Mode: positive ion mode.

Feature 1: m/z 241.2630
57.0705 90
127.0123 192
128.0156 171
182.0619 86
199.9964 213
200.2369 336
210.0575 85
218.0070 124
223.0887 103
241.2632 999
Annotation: Composition C15H33N2+; not identified further. This scan alone may not settle the call. Retention 6.2 min.

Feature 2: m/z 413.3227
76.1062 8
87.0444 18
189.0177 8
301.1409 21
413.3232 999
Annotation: Composition C22H46NaO5+; not identified further. Another ion of the same compound would help confirm this. Retention 6.4 min.

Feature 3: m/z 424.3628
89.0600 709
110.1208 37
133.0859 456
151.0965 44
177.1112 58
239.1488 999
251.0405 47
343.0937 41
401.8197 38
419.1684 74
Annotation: Likely Laureth-5, CCCCCCCCCCCCOCCOCCOCCOCCOCCO or a close isomer (C22H46O6, [M+NH4]+). (p = 0.76). Retention 7.5 min.
Structure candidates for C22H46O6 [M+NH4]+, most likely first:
37% Laureth-5, CCCCCCCCCCCCOCCOCCOCCOCCOCCO
17% CCCCCCCCCCC(C)OCCOCCOCCOCCOCCO
9% CCCCCCCCCC(CC)OCCOCCOCCOCCOCCO
4% CCCCCCCC(CCCC)OCCOCCOCCOCCOCCO
33% something else
Assigned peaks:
151.0965 = C6H15O4+
239.1488 = C10H23O6+

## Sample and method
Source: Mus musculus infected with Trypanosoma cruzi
Mass spectrometer: q-exactive plus
Study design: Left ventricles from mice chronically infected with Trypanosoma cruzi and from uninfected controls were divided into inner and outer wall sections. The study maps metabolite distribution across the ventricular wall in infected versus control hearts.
Sample: health: chronic Chagas disease; material: left ventricle, outer wall; treatment: Trypanosoma cruzi infection
Study: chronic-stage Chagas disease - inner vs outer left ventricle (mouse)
